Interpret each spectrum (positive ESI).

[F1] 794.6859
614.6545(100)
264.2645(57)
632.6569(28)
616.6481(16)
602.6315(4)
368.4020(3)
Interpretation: Ion formula probably C48H92NO7+. This scan alone may not settle the call. Elutes at 24.4 min.

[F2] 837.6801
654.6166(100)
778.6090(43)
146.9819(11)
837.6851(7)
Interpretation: Likely the lipid SM 42:1;O2 (C47H95N2O6P, [M+Na]+). Estimated probability 0.83. Elutes at 24.4 min.
Peaks:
  146.9819 C2H5NaO4P+
  778.6090 C44H86NNaO6P+
  837.6851 C47H95N2NaO6P+ precursor

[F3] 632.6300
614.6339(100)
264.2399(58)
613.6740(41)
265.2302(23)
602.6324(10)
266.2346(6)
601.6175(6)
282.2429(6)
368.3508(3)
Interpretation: Ion formula C42H82NO2+; adduct and structure open. This scan alone may not settle the call. Much of the strong signal is not assigned to this ion. Elutes at 24.5 min.

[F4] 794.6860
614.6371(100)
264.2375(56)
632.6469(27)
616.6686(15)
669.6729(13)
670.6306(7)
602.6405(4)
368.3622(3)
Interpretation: Likely formula C48H93NO8 ([M+H-H2O]+, ion C48H92NO7+). Class: Sphingolipids. This scan alone may not settle the call. Estimated probability 0.92. Elutes at 24.6 min.
Peaks:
  669.6729 C43H89O4+

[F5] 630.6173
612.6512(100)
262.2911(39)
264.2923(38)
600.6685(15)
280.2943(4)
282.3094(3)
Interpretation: Ion formula C42H80NO2+; adduct and structure open. This scan alone may not settle the call. Much of the strong signal is not assigned to this ion. Elutes at 24.6 min.

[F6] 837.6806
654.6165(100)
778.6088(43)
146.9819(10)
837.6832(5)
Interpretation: Likely the lipid SM 42:1;O2 (C47H95N2O6P, [M+Na]+). Estimated probability 0.83. Elutes at 24.6 min.
Peaks:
  146.9819 C2H5NaO4P+
  778.6088 C44H86NNaO6P+
  837.6832 C47H95N2NaO6P+ precursor

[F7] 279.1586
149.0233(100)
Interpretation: Likely formula C16H22O4 ([M+H]+, ion C16H23O4+). Class: Benzene and substituted derivatives. Estimated probability 0.89. Elutes at 24.7 min.
Peaks:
  149.0233 C8H5O3+
Ranked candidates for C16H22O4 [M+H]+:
  Diisobutyl phthalate, CC(C)COC(=O)c1ccccc1C(=O)OCC(C)C, p=29%
  Dibutyl phthalate, CCCCOC(=O)c1ccccc1C(=O)OCCCC, p=7%
  Octyl hydrogen phthalate, CCCCCCCCOC(=O)c1ccccc1C(=O)O, p=6%
  MEHP, CCCCC(CC)COC(=O)c1ccccc1C(=O)O, p=5%
  other, p=53%

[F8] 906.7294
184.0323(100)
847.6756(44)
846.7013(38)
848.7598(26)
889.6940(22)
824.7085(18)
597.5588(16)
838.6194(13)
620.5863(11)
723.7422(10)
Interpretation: Ion formula probably C54H101NO7P+. This scan alone may not settle the call. Elutes at 24.9 min.

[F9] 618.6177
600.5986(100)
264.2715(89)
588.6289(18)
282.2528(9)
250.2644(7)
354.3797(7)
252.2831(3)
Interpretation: Ion formula C41H80NO2+; adduct and structure open. This scan alone may not settle the call. Much of the strong signal is not assigned to this ion. Elutes at 24.9 min.

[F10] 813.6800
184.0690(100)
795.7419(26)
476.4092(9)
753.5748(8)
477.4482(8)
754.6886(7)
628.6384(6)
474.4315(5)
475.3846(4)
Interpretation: Ion formula probably C51H90NO6+. What was isolated is the M+1 isotope of that ion. Elutes at 25.0 min.

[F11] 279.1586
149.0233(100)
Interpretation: Likely formula C16H22O4 ([M+H]+, ion C16H23O4+). Class: Benzene and substituted derivatives. Estimated probability 0.85. Elutes at 25.0 min.
Peaks:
  149.0233 C8H5O3+
Ranked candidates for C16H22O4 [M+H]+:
  Diisobutyl phthalate, CC(C)COC(=O)c1ccccc1C(=O)OCC(C)C, p=9%
  Dibutyl phthalate, CCCCOC(=O)c1ccccc1C(=O)OCCCC, p=7%
  Octyl hydrogen phthalate, CCCCCCCCOC(=O)c1ccccc1C(=O)O, p=6%
  other, p=78%

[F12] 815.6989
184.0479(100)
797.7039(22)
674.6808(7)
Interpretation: Ion formula C47H96N2O6P+; adduct and structure open. Elutes at 25.1 min.

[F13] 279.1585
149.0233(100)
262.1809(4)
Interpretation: Likely formula C16H22O4 ([M+H]+, ion C16H23O4+). Class: Benzene and substituted derivatives. Estimated probability 0.77. Elutes at 25.2 min.
Peaks:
  149.0233 C8H5O3+
Ranked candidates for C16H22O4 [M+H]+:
  Dibutyl phthalate, CCCCOC(=O)c1ccccc1C(=O)OCCCC, p=27%
  Diisobutyl phthalate, CC(C)COC(=O)c1ccccc1C(=O)OCC(C)C, p=7%
  Octyl hydrogen phthalate, CCCCCCCCOC(=O)c1ccccc1C(=O)O, p=6%
  other, p=60%

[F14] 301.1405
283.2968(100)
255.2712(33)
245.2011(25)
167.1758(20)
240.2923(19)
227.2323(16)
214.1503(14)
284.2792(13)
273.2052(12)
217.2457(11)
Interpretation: Ion formula probably C16H22NaO4+. This scan alone may not settle the call. Elutes at 25.2 min.

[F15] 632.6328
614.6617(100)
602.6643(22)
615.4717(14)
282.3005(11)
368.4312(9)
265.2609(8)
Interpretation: Likely inorganic or metal-containing ion. Estimated probability 0.80. Elutes at 25.3 min.

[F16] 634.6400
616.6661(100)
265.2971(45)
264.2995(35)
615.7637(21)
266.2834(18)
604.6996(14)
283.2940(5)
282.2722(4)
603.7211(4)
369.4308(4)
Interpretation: Ion formula probably C42H82NO2+. What was isolated is the M+2 isotope of that ion. Elutes at 25.3 min.

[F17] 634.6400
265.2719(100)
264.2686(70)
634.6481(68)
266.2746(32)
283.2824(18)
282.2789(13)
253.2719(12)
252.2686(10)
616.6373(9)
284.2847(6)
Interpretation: Ion formula probably C42H82NO2+. What was isolated is the M+2 isotope of that ion. Elutes at 25.4 min.

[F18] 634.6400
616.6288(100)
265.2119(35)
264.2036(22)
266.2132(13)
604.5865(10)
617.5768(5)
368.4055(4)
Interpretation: Ion formula probably C42H82NO2+. What was isolated is the M+2 isotope of that ion. Elutes at 25.5 min.

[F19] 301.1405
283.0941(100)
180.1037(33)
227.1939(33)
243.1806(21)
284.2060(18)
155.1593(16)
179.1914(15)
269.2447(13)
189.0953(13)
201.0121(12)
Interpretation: Ion formula probably C16H22NaO4+. This scan alone may not settle the call. Elutes at 25.6 min.

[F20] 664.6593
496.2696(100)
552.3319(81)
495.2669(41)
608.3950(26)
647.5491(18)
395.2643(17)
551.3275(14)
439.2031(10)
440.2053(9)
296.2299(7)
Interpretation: Ion formula probably C43H86NO3+. Much of the strong signal is not assigned to this ion. Elutes at 25.6 min.

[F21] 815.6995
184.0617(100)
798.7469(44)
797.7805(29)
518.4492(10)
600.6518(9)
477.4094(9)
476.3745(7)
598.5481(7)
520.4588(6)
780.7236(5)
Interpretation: Ion formula probably C47H96N2O6P+. Elutes at 25.7 min.

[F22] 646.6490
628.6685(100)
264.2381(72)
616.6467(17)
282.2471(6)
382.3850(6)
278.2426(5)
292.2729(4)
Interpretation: Ion formula probably C43H84NO2+. This scan alone may not settle the call. Much of the strong signal is not assigned to this ion. Elutes at 25.7 min.

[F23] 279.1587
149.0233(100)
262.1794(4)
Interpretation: Likely formula C16H22O4 ([M+H]+, ion C16H23O4+). Class: Benzene and substituted derivatives. Estimated probability 0.77. Elutes at 25.7 min.
Peaks:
  149.0233 C8H5O3+
Ranked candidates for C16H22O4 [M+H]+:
  Dibutyl phthalate, CCCCOC(=O)c1ccccc1C(=O)OCCCC, p=31%
  Diisobutyl phthalate, CC(C)COC(=O)c1ccccc1C(=O)OCC(C)C, p=9%
  Octyl hydrogen phthalate, CCCCCCCCOC(=O)c1ccccc1C(=O)O, p=7%
  other, p=53%

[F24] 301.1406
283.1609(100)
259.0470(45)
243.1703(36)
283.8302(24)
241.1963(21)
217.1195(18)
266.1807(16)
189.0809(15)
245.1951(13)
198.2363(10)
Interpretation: Ion formula C16H22NaO4+; adduct and structure open. Another ion of the same compound would help confirm this. Elutes at 25.7 min.

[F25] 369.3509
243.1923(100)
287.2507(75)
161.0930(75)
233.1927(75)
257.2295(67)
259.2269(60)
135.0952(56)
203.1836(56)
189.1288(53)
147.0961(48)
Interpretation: Ion formula probably C27H45+. This scan alone may not settle the call. Much of the strong signal is not assigned to this ion. Elutes at 25.8 min.

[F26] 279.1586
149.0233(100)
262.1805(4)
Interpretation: Likely formula C16H22O4 ([M+H]+, ion C16H23O4+). Class: Benzene and substituted derivatives. Estimated probability 0.87. Elutes at 25.9 min.
Peaks:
  149.0233 C8H5O3+
Ranked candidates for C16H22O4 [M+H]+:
  Dibutyl phthalate, CCCCOC(=O)c1ccccc1C(=O)OCCCC, p=29%
  Diisobutyl phthalate, CC(C)COC(=O)c1ccccc1C(=O)OCC(C)C, p=8%
  Octyl hydrogen phthalate, CCCCCCCCOC(=O)c1ccccc1C(=O)O, p=6%
  other, p=57%

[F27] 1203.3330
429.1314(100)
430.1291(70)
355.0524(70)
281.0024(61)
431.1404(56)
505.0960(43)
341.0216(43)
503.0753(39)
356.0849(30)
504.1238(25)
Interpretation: Likely siloxane background ion. This scan alone may not settle the call. Estimated probability 0.93. Elutes at 25.9 min.

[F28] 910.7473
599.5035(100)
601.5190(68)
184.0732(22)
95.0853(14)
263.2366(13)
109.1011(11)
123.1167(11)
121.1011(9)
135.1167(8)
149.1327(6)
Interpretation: Ion formula probably C57H100NO7+. Elutes at 25.9 min.
Peaks:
  95.0853 C7H11+
  109.1011 C8H13+
  121.1011 C9H13+
  123.1167 C9H15+
  135.1167 C10H15+
  149.1327 C11H17+
  184.0732 C9H12O4+•
  263.2366 C18H31O+
  599.5035 C39H67O4+
  601.5190 C39H69O4+

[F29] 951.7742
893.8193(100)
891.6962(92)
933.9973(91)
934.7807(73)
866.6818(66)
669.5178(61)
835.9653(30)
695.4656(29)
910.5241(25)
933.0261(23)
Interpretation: Ion formula probably C59H103N2O7+. Another ion of the same compound would help confirm this. Elutes at 26.0 min.

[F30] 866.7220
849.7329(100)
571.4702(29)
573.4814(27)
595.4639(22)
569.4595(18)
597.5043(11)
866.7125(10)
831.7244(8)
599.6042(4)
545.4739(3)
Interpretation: Ion formula C55H96NO6+; adduct and structure open. Much of the strong signal is not assigned to this ion. Elutes at 26.0 min.

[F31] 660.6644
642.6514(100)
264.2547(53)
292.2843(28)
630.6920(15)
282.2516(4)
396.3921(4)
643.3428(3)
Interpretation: Ion formula C44H86NO2+; adduct and structure open. This scan alone may not settle the call. Elutes at 26.1 min.

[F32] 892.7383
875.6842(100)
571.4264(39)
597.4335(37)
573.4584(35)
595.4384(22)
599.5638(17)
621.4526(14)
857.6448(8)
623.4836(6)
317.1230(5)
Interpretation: Ion formula probably C57H98NO6+. Elutes at 26.2 min.

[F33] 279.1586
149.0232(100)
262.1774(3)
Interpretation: Likely formula C16H22O4 ([M+H]+, ion C16H23O4+). Class: Benzene and substituted derivatives. Estimated probability 0.78. Elutes at 26.2 min.
Peaks:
  149.0232 C8H5O3+
Ranked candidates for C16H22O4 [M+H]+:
  Dibutyl phthalate, CCCCOC(=O)c1ccccc1C(=O)OCCCC, p=27%
  Diisobutyl phthalate, CC(C)COC(=O)c1ccccc1C(=O)OCC(C)C, p=8%
  Octyl hydrogen phthalate, CCCCCCCCOC(=O)c1ccccc1C(=O)O, p=7%
  other, p=58%

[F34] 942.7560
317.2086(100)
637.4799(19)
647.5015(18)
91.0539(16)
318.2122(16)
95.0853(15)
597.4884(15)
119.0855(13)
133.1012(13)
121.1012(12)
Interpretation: Ion formula C61H100NO6+; adduct and structure open. Class: Glycerolipids. Estimated probability 1.00. Elutes at 26.2 min.
Peaks:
  91.0539 C7H7+
  95.0853 C7H11+
  119.0855 C9H11+
  121.1012 C9H13+
  133.1012 C10H13+
  597.4884 C39H65O4+
  637.4799 C41H65O5+
  647.5015 C43H67O4+

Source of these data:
Species: Homo sapiens
MS platform: LTQ Velos ETD
Study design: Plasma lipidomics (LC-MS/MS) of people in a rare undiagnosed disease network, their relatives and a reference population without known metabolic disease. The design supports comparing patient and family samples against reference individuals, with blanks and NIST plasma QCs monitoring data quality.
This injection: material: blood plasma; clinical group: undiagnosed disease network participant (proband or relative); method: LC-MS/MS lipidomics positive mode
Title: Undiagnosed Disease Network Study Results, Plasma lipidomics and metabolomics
